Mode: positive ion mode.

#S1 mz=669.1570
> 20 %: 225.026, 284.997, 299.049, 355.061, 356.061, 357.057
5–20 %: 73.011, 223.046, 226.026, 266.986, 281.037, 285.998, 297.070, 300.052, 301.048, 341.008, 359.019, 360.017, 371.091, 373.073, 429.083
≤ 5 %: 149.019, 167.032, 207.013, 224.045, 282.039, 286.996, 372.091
Ranked ion formulas (unconfirmed): C29H34O16P+ (score 0.48, explains 96%). RT 9.2 min.

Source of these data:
Source: Cyanobacteria
Acquired on: maXis
Method: C18 reversed phase, ESI, maXis Q-TOF
Title: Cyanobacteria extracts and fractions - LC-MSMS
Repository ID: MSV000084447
